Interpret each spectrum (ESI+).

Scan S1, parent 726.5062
strong (>30%): 184.0729 [C5H15NO4P+] 726.5046 [C40H73NO8P+ (precursor)]
medium (5-30%): 86.0945 146.9812 185.0782 521.4596 543.4371 [C35H59O4+] 667.4326 [C37H64O8P+ (C3H9N lost)] 668.4309
weak (<5%): 125.0027 147.9874 148.9820 163.0159 186.0780 339.2966 355.1432 392.2881 413.2169 440.2237 462.3004 498.3115 522.4531 523.4601 542.4929 544.4449 [C31H63NO4P+] 668.3600 669.4453 724.9824
Call: Tentative composition C40H73NO8P+. This spectrum alone may not be enough to confirm it. Estimated probability 0.62. Retention 10.3 min.

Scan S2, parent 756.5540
strong (>30%): 184.0723 [C5H15NO4P+]
medium (5-30%): 124.9982 146.9803 697.4805 [C39H70O8P+ (C3H9N lost)] 756.5501 [C42H79NO8P+ (precursor)]
weak (<5%): 86.0950 185.0756 551.5078 573.4864 [C37H65O4+] 574.4894 575.5015 698.4918 754.5294 754.5753
Call: C42H79NO8P+; most likely C42H78NO8P as [M+H]+. No structure assigned. Likely class: Glycerophospholipids. This scan alone may not settle the call. Estimated probability 0.88. Retention 9.9 min.

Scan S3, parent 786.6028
strong (>30%): 184.0725 [C5H15NO4P+]
medium (5-30%): 146.9812 185.0759 599.5042 782.5625 783.5667 784.5746 786.5971 [C44H85NO8P+ (precursor)]
weak (<5%): 86.0959 124.9980 135.1158 184.0237 186.0749 207.9969 577.5122 578.5302 600.5067 [C35H71NO4P+] 601.5122 723.4983 724.4946 725.5016 782.4781 783.4749 784.4557
Call: Tentative composition C44H85NO8P+. Likely class: Glycerophospholipids. This scan alone may not settle the call. Estimated probability 0.83. Retention 10.6 min.

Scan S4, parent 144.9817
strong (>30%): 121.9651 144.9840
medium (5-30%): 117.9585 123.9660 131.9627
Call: Likely inorganic or metal-containing ion. Estimated probability 0.80. Retention 9.9 min.

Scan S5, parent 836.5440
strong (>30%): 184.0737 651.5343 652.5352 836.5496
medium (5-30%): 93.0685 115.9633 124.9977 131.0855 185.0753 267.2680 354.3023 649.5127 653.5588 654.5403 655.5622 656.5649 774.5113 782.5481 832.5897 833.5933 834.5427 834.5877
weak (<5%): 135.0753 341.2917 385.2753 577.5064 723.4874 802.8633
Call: Composition C46H79NO10P+; not identified further. Retention 10.5 min.

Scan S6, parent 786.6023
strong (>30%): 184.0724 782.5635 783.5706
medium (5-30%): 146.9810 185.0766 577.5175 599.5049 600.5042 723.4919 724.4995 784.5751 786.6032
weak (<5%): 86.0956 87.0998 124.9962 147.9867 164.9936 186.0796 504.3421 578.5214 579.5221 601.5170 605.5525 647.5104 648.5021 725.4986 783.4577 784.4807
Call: Composition C44H85NO8P+; not identified further. Retention 10.5 min.

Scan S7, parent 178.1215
strong (>30%): 178.1217 [C11H16NO+ (precursor)]
medium (5-30%): 119.0494 [C8H7O+ (C3H9N lost)] 155.9737
weak (<5%): 91.0535 [C7H7+ (C4H9NO lost)]
Call: Tentative composition C11H16NO+. This scan alone may not settle the call. Estimated probability 0.85. Retention 10.0 min.

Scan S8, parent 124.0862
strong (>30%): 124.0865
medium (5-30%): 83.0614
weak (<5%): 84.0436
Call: Composition C6H10N3+; not identified further. This scan alone may not settle the call. Retention 10.6 min.

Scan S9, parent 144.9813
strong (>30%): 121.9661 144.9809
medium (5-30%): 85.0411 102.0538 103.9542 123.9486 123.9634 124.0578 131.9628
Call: Likely inorganic or metal-containing ion. Estimated probability 0.80. Retention 10.4 min.

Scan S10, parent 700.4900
strong (>30%): 184.0725 698.4536 698.9457 700.4878 [C36H72NNaO8P+ (precursor)]
medium (5-30%): 86.0955 [C5H12N+] 146.9818 [C2H5NaO4P+] 313.2721 [C19H37O3+] 390.2700 495.4402 [C31H59O4+] 496.4496 [C34H58NO+] 517.4316 518.4259 563.5438 641.4153 [C33H63NaO8P+ (C3H9N lost)] 642.4240 697.4801
weak (<5%): 111.1152 124.0826 125.1388 182.0494 185.0761 197.0730 339.2856 [C19H40NaO3+] 413.2105 474.4825 643.4260 [C33H65NaO8P+ (C3H7N lost)] 697.7298 698.8524
Call: Tentative composition C36H72NNaO8P+. Likely class: Glycerophospholipids. Estimated probability 0.82. Retention 10.1 min.

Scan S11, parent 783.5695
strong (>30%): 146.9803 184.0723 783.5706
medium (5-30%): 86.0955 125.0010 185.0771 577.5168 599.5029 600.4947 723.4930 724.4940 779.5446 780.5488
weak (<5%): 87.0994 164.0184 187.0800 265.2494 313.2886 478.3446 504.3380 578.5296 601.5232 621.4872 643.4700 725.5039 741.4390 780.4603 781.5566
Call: Composition C42H82NNaO8P+; not identified further. Likely class: Glycerophospholipids. What was isolated is the M+1 isotope of that ion. Estimated probability 0.97. Retention 10.1 min.

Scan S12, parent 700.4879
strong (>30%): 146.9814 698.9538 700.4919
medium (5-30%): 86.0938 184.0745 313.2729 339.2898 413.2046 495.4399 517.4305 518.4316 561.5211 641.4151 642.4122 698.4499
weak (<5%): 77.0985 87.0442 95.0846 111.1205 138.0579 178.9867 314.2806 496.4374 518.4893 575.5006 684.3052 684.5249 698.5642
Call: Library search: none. No confident formula. Neutral losses: C3H9N to 641.4151. Small ions: 95.0846 C7H11+, 87.0442 C4H7O2+. Retention 10.1 min.

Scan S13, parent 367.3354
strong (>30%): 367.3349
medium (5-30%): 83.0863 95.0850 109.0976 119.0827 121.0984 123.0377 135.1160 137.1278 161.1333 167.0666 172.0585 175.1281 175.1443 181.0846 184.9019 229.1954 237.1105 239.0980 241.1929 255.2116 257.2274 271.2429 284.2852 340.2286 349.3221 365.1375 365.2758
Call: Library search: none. No confident formula. Small ions: 135.1160 C10H15+, 95.0850 C7H11+. Retention 10.6 min.

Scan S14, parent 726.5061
strong (>30%): 184.0722 [C5H15NO4P+] 726.5075 [C40H73NO8P+ (precursor)]
medium (5-30%): 146.9806 521.4589 [C36H59NO+•] 543.4437 [C38H57NO+•] 667.4297 [C37H64O8P+ (C3H9N lost)] 668.4335 724.9902
weak (<5%): 81.0691 86.0934 87.0448 87.1022 147.9821 204.1300 237.2312 340.2935 413.2028 439.2243 450.2949 475.2762 522.4505 542.5031 544.4196 544.4460 545.4440 663.0179 666.4912 669.4193
Call: Tentative composition C40H73NO8P+. This spectrum alone may not be enough to confirm it. Estimated probability 0.70. Retention 10.4 min.

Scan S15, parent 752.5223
strong (>30%): 184.0725 752.5214 [C40H76NNaO8P+ (precursor)]
medium (5-30%): 86.0968 [C5H12N+] 146.9815 [C2H5NaO4P+] 185.0737 547.4614 551.5051 569.4595 570.4610 573.4822 577.5203 693.4485 697.4745
weak (<5%): 124.9982 266.2992 548.4747 571.4783 578.5157 608.5153 609.5140 694.4481 698.4931 711.9660 748.5552 748.6117 749.6326 750.5043 750.5363
Call: Tentative composition C40H76NNaO8P+. Likely class: Glycerophospholipids. Another ion of the same compound would help confirm this. Estimated probability 0.87. Retention 10.5 min.

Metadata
Species: Mus musculus
Instrument: Bruker impact HD (Q-TOF)
Study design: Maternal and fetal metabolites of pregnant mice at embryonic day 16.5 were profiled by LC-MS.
Run details: time: embryonic day 16.5
Project: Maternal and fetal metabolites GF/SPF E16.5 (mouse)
Tags: Fetomaternal, Germ-Free, Pregnancy, Microbiome
Accession: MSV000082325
